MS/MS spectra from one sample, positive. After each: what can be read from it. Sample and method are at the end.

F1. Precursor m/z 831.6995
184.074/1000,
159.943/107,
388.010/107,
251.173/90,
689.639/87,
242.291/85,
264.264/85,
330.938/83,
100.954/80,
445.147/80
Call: Tentative composition C47H96N2O7P+. This scan alone may not settle the call. Estimated probability 0.73. RT 7.4 min.

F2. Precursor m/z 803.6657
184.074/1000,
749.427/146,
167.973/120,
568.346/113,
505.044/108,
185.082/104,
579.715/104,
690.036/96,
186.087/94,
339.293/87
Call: Tentative composition C45H92N2O7P+. RT 7.5 min.
Peak formulas, by exact mass: 184.074 C5H15NO4P+ | 186.087 C5H17NO4P+

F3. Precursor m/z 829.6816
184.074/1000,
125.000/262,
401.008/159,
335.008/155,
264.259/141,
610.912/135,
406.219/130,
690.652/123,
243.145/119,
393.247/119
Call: Tentative composition C47H94N2O7P+. Estimated probability 0.57. RT 7.6 min.
Peak formulas, by exact mass: 125.000 C2H6O4P+ | 243.145 C8H24N2O4P+ | 690.652 C41H89NO4P+

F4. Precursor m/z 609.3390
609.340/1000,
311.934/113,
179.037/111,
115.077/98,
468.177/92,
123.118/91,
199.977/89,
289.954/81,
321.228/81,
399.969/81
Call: Tentative composition C34H50NaO8+. Another ion of the same compound would help confirm this. RT 7.8 min.

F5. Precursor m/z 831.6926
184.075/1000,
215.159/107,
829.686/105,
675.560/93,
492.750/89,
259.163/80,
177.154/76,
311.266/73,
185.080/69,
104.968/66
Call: Tentative composition C47H96N2O7P+. RT 7.9 min.

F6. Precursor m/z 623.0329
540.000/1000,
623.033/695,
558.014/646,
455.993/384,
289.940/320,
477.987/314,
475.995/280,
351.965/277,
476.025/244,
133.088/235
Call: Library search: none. Formula: undetermined. RT 7.9 min.

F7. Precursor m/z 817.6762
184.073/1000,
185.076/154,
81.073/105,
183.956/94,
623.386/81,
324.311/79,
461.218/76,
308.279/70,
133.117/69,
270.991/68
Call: Tentative composition C46H94N2O7P+. Estimated probability 0.57. RT 8.0 min.
Peak formulas, by exact mass: 184.073 C5H15NO4P+

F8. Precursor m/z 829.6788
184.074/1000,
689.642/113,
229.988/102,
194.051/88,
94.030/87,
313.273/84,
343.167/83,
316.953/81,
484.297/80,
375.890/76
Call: Tentative composition C47H94N2O7P+. Estimated probability 0.74. RT 8.3 min.
Peak formulas, by exact mass: 184.074 C5H15NO4P+ | 313.273 C19H37O3+

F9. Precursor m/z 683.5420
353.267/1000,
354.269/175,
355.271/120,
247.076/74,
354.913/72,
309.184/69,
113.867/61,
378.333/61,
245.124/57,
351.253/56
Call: The ion is C38H76NaO8+. This scan alone may not settle the call. Estimated probability 0.91. RT 8.4 min.

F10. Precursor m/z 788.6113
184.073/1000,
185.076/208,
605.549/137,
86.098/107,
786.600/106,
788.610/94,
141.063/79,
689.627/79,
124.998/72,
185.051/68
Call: Ion C44H87NO8P+, likely [M+H]+ of C44H86NO8P; structure open. Likely class: Glycerophospholipids. Estimated probability 0.74. RT 8.4 min.
Peak formulas, by exact mass: 86.098 C5H12N+ | 184.073 C5H15NO4P+ | 605.549 C39H73O4+ | 788.610 C44H87NO8P+ precursor

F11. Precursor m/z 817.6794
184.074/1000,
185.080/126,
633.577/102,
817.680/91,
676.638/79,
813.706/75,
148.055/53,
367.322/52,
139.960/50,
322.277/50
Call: Tentative composition C46H94N2O7P+. Estimated probability 0.74. RT 8.5 min.
Peak formulas, by exact mass: 184.074 C5H15NO4P+ | 185.080 C9H13O4+ | 322.277 C20H36NO2+ | 676.638 C40H87NO4P+ | 817.680 C46H94N2O7P+ precursor

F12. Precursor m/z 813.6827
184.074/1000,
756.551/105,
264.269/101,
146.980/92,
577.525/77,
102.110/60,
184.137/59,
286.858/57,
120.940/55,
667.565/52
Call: Probably SM 42:2;O2, C47H93N2O6P, as [M+H]+. Estimated probability 0.74. RT 8.5 min.
Peak formulas, by exact mass: 264.269 C18H34N+

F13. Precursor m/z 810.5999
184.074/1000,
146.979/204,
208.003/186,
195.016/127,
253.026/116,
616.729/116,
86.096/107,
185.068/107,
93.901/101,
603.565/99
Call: Probably PC 38:4, C46H84NO8P, as [M+H]+. Estimated probability 0.74. RT 8.6 min.
Peak formulas, by exact mass: 86.096 C5H12N+ | 184.074 C5H15NO4P+

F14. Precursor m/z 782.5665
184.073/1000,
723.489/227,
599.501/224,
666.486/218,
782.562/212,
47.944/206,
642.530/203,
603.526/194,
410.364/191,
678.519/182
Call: A weak lead: PC 36:4, C44H80NO8P, [M+H]+. Estimated probability 0.57. RT 8.6 min.
Peak formulas, by exact mass: 184.073 C5H15NO4P+ | 410.364 C25H48NO3+ | 599.501 C39H67O4+ | 666.486 C38H69NO6P+ | 678.519 C40H73NO5P+ | 782.562 C44H81NO8P+ precursor

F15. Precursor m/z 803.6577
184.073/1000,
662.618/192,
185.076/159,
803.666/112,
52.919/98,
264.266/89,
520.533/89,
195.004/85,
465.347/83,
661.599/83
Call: Tentative composition C45H92N2O7P+. This scan alone may not settle the call. Estimated probability 0.82. RT 8.9 min.
Peak formulas, by exact mass: 184.073 C5H15NO4P+ | 465.347 C23H50N2O5P+ | 662.618 C39H85NO4P+ | 803.666 C45H92N2O7P+ precursor

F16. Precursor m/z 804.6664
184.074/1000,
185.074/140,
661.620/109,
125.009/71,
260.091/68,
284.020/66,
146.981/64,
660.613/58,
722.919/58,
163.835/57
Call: Tentative composition C45H92N2O7P+. The selected precursor is its M+1 isotope peak. Estimated probability 0.64. RT 9.0 min.

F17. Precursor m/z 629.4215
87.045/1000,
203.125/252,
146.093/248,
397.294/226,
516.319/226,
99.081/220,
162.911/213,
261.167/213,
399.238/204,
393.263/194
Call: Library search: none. Formula: undetermined. Low-mass fragments fit 87.045 C4H7O2+. RT 9.4 min.

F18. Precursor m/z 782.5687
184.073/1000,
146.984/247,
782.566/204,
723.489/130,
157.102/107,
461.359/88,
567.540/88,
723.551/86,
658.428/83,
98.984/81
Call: Probably PC 36:4, C44H80NO8P, as [M+H]+. Estimated probability 0.85. RT 9.7 min.
Peak formulas, by exact mass: 98.984 H4O4P+ | 146.984 C4H4O4P+ | 157.102 C12H13+ | 184.073 C5H15NO4P+ | 461.359 C29H49O4+ | 782.566 C44H81NO8P+ precursor

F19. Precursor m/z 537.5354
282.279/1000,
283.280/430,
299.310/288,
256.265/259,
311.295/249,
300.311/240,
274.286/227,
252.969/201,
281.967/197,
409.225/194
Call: Tentative composition C34H69N2O2+. Much of the strong signal is not assigned to this ion. RT 9.8 min.

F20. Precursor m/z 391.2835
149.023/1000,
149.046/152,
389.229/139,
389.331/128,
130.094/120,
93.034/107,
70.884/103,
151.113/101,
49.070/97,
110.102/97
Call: Ion C24H39O4+, likely [M+H]+ of C24H38O4; structure open. Likely class: Benzene and substituted derivatives. Estimated probability 0.71. RT 9.8 min.
Peak formulas, by exact mass: 93.034 C6H5O+ | 149.023 C8H5O3+

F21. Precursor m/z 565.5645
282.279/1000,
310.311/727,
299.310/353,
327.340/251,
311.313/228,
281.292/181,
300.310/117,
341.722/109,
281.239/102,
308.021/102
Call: [M+H]+ of C36H72N2O2; a weak lead is N-[2-(hexadecanoylamino)ethyl]octadecanamide, CCCCCCCCCCCCCCCCCC(=O)NCCNC(=O)CCCCCCCCCCCCCCC or something close to it. This scan alone may not settle the call. Estimated probability 0.69. RT 10.1 min.
Candidates for C36H72N2O2 [M+H]+, with the chance of each: N-[2-(hexadecanoylamino)ethyl]octadecanamide, CCCCCCCCCCCCCCCCCC(=O)NCCNC(=O)CCCCCCCCCCCCCCC 0.69 | other 0.31
Peak formulas, by exact mass: 282.279 C18H36NO+ | 310.311 C20H40NO+ | 327.340 C20H43N2O+

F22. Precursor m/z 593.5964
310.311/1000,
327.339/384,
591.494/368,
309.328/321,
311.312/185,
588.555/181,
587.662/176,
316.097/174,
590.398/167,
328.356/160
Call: Tentative composition C38H77N2O2+. RT 10.2 min.

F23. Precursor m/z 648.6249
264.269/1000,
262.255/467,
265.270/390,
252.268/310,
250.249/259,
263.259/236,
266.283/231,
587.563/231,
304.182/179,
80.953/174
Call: The ion is C42H82NO3+. This scan alone may not settle the call. RT 10.2 min.

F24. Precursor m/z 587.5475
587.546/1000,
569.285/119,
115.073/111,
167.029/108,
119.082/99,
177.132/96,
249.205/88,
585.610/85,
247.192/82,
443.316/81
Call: Tentative composition C36H72N2NaO2+. Another ion of the same compound would help confirm this. RT 10.2 min.

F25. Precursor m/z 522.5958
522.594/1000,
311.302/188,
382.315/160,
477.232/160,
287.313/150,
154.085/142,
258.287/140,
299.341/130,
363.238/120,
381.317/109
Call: Tentative composition C36H76N+. This scan alone may not settle the call. RT 10.3 min.

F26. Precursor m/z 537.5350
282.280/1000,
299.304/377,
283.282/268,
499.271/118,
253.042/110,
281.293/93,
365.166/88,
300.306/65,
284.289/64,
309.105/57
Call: Tentative composition C34H69N2O2+. Estimated probability 0.57. RT 10.4 min.
Candidates for C34H68N2O2 [M+H]+, with the chance of each: N-[2-(hexadecanoylamino)ethyl]hexadecanamide, CCCCCCCCCCCCCCCC(=O)NCCNC(=O)CCCCCCCCCCCCCCC 0.37 | other 0.63
Peak formulas, by exact mass: 281.293 C18H37N2+ | 282.280 C18H36NO+ | 299.304 C18H39N2O+

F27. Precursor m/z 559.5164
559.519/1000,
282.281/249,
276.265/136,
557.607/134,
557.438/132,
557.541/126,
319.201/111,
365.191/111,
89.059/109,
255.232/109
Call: Tentative composition C34H68N2NaO2+. Another ion of the same compound would help confirm this. RT 10.4 min.

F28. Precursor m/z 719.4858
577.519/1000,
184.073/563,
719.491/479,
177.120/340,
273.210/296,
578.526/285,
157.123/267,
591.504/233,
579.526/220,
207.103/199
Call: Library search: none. Formula: undetermined. Low-mass fragments fit 157.123 C9H17O2+. RT 10.4 min.

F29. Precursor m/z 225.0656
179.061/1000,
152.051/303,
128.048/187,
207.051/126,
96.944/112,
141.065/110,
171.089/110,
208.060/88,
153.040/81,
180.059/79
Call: [M+H]+ of C13H8N2O2: phenazine-1-carboxylic acid, O=C(O)c1cccc2nc3ccccc3nc12. Likely class: Diazanaphthalenes. This scan alone may not settle the call. Estimated probability 0.90. RT 10.5 min.
Candidates for C13H8N2O2 [M+H]+, with the chance of each: phenazine-1-carboxylic acid, O=C(O)c1cccc2nc3ccccc3nc12 0.90 | other 0.10
Peak formulas, by exact mass: 152.051 C11H6N+ | 179.061 C12H7N2+

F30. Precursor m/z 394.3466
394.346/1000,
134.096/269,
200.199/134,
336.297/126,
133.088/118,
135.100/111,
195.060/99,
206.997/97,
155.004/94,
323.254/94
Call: Tentative composition C28H44N+. This scan alone may not settle the call. RT 10.7 min.

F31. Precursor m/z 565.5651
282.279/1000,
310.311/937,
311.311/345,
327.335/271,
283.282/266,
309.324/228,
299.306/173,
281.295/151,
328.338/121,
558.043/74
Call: [M+H]+ of C36H72N2O2; a weak lead is N-[2-(hexadecanoylamino)ethyl]octadecanamide, CCCCCCCCCCCCCCCCCC(=O)NCCNC(=O)CCCCCCCCCCCCCCC or something close to it. This scan alone may not settle the call. Estimated probability 0.69. RT 10.7 min.
Candidates for C36H72N2O2 [M+H]+, with the chance of each: N-[2-(hexadecanoylamino)ethyl]octadecanamide, CCCCCCCCCCCCCCCCCC(=O)NCCNC(=O)CCCCCCCCCCCCCCC 0.69 | other 0.31
Peak formulas, by exact mass: 281.295 C18H37N2+ | 282.279 C18H36NO+ | 299.306 C18H39N2O+ | 310.311 C20H40NO+ | 327.335 C20H43N2O+

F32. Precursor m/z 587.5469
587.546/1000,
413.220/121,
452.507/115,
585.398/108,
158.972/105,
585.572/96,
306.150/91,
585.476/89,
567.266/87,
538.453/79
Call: Tentative composition C36H72N2NaO2+. Another ion of the same compound would help confirm this. RT 10.8 min.

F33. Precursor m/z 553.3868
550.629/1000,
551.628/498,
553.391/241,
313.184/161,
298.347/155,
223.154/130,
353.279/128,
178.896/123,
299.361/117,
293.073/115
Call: Tentative composition C30H58NaO5S+. This scan alone may not settle the call. Much of the strong signal is not assigned to this ion. RT 10.9 min.

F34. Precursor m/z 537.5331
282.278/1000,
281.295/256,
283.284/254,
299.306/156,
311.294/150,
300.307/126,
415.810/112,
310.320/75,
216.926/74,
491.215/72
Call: Ion C34H69N2O2+, likely [M+H]+ of C34H68N2O2; structure open. This scan alone may not settle the call. Estimated probability 0.74. RT 11.0 min.
Candidates for C34H68N2O2 [M+H]+, with the chance of each: N-[2-(hexadecanoylamino)ethyl]hexadecanamide, CCCCCCCCCCCCCCCC(=O)NCCNC(=O)CCCCCCCCCCCCCCC 0.21 | 2-hexyl-N-[2-(2-hexyldecanoylamino)ethyl]decanamide, CCCCCCCCC(CCCCCC)C(=O)NCCNC(=O)C(CCCCCC)CCCCCCCC 0.03 | other 0.76
Peak formulas, by exact mass: 281.295 C18H37N2+ | 282.278 C18H36NO+ | 299.306 C18H39N2O+ | 311.294 C20H39O2+

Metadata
MS platform: maXis
Study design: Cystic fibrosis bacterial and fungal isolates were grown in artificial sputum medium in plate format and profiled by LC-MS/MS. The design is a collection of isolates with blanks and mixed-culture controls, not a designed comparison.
Sample metadata: run type: blank
Study: CF Strains ASM Media
Tags: Cystic Fibrosis, isolates, pathogen
